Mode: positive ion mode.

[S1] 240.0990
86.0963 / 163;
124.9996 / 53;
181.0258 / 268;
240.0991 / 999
[M]+ of C8H19NO5P; a weak lead is C[N+](C)(C)CCOP(=O)(O)OCCC=O or something close to it. RT 118 s.
Assigned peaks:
86.0963 = C5H12N+
124.9996 = C2H6O4P+
181.0258 = C5H10O5P+ (C3H9N lost)
240.0991 = C8H19NO5P+ (precursor)
Structure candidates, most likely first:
0.30 Glycero-3-phosphocholine, C[N+](C)(C)CCOP(=O)([O-])OCC(O)CO as [M+H-H2O]+
0.21 C[N+](C)(C)CCOP(=O)(O)OCCC=O as [M]+
0.06 C[N+](C)(C)CCOP(=O)([O-])OCC1CO1 as [M+H]+
0.06 2-oxopropyl 2-(trimethylazaniumyl)ethyl phosphate, CC(=O)COP(=O)([O-])OCC[N+](C)(C)C as [M]+
0.37 other

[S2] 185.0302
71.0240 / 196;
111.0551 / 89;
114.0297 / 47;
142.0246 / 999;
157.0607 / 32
Likely formula C5H4N4O4 ([M+H]+, ion C5H5N4O4+). RT 119 s.
Assigned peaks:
71.0240 = C2H3N2O+
114.0297 = C3H4N3O2+ (C2HNO2 lost)
142.0246 = C4H4N3O3+ (HNCO lost)
Structure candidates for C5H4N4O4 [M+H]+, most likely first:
0.18 1,3,6,8-Tetraazaspiro[4.4]nonane-2,4,7,9-tetrone, O=C1NC(=O)C2(N1)NC(=O)NC2=O
0.15 5-Hydroxyisourate, O=C1N=C(O)C2(O)NC(O)=NC2=N1
0.06 4-hydroxy-3,9-dihydropurine-2,6,8-trione, O=C1N=C2C(=O)NC(=O)NC2(O)N1
0.04 O=C1NC(=O)C23NC(=O)NC2(N1)O3
0.57 other

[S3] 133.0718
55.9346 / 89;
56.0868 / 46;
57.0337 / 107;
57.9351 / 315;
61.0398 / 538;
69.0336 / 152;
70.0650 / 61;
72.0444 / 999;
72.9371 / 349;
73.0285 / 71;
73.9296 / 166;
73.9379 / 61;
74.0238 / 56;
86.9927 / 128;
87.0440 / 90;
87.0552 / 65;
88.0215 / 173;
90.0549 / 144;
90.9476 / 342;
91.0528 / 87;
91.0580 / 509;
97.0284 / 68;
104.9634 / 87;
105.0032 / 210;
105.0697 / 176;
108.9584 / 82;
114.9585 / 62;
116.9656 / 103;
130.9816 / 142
Ion formula probably C3H9N4O2+. RT 120 s.

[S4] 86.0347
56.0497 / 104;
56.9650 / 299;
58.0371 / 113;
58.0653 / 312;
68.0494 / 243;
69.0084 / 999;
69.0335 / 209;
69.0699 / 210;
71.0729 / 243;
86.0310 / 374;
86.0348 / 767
Likely formula C2H3N3O ([M+H]+, ion C2H4N3O+). RT 129 s.

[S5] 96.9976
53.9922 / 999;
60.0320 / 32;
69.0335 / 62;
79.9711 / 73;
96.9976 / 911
Losses from the precursor: HNCO to 53.9922. RT 132 s.

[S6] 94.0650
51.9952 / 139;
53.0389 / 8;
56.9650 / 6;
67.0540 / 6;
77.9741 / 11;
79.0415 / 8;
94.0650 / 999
Composition C6H8N+; not identified further. RT 133 s.

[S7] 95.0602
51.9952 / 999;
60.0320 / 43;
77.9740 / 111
Ion formula probably C5H7N2+. May be an in-source fragment. Much of the strong signal is not assigned to this ion. RT 134 s.

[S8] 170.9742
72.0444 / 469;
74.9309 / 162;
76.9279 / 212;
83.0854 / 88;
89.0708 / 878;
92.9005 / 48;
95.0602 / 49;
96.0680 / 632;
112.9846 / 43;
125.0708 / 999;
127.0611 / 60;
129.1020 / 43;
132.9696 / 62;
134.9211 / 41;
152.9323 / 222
Not annotated. RT 135 s.

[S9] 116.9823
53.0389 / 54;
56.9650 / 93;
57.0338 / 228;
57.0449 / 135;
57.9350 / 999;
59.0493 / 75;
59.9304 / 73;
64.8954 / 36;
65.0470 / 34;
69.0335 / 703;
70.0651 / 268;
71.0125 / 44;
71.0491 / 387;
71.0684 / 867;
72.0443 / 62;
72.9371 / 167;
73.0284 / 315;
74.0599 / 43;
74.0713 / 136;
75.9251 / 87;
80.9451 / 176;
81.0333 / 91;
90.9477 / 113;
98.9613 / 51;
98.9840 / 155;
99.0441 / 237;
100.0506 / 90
Ion formula probably CH3ClN2NaO+. Another ion of the same compound would help confirm this. Much of the strong signal is not assigned to this ion. RT 135 s.

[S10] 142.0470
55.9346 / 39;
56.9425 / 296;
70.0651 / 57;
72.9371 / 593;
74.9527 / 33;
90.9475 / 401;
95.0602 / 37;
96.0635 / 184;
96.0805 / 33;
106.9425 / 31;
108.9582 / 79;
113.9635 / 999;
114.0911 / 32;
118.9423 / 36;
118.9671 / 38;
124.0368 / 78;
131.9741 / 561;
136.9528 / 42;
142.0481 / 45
Ion formula probably C4H9NNaO3+. Much of the strong signal is not assigned to this ion. RT 139 s.

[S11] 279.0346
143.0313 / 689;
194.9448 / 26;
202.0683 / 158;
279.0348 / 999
Tentative formulas, best first: C6H13N2NaO7P+ (79% of fragment height). RT 141 s.

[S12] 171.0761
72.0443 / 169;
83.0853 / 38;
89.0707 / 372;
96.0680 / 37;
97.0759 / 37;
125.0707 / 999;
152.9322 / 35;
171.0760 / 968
[M+H]+ of C7H10N2O3; best candidate, uncertain: 1-methyl-5-imidazolelactic acid, Cn1cncc1CC(O)C(=O)O. RT 142 s.
Assigned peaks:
72.0443 = C3H6NO+ (C4H5NO2 lost)
89.0707 = C3H9N2O+ (C4H2O2 lost)
125.0707 = C6H9N2O+ (CH2O2 lost)
171.0760 = C7H11N2O3+ (precursor)
Structure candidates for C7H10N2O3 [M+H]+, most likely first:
0.50 1-methyl-5-imidazolelactic acid, Cn1cncc1CC(O)C(=O)O
0.50 other

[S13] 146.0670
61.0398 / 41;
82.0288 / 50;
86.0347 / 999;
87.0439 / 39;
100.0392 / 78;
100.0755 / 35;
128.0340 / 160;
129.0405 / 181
Ion formula probably C3H8N5O2+. RT 147 s.
Structure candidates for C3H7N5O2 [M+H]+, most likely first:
0.09 NC1(N)NC(=O)NC(=O)N1 (in silico)
0.04 4,6-diamino-4-hydroxy-1,3-dihydro-1,3,5-triazin-2-one, NC1=NC(N)(O)NC(=O)N1
0.04 (N-carbamoylcarbamimidoyl)urea, N=C(NC(N)=O)NC(N)=O
0.03 1-carbamoyl-3-(diaminomethylidene)urea, NC(=O)NC(=O)N=C(N)N
0.80 other

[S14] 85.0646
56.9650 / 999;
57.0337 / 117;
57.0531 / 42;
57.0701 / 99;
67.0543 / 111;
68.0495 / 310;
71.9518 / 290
Likely formula C5H8O ([M+H]+, ion C5H9O+). RT 151 s.

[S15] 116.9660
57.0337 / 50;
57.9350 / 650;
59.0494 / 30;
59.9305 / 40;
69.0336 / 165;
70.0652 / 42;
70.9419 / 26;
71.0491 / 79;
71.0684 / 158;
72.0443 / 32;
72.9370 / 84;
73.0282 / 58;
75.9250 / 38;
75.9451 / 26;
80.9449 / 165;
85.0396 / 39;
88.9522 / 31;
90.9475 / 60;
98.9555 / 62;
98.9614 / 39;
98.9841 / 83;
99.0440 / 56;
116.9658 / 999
Likely inorganic or metal-containing ion. RT 152 s.

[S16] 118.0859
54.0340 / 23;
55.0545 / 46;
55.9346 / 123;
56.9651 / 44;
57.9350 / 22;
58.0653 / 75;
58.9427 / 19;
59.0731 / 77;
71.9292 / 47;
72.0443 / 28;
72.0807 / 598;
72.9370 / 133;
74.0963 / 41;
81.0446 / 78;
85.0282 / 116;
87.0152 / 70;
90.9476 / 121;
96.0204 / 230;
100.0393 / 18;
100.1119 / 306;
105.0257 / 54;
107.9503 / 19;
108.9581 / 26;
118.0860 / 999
Composition C5H12NO2+; not identified further. RT 155 s.

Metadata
Sample origin: Homo sapiens
Preparation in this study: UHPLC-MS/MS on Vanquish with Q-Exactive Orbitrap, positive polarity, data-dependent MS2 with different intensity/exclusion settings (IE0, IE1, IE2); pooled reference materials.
Material: plasma
Method: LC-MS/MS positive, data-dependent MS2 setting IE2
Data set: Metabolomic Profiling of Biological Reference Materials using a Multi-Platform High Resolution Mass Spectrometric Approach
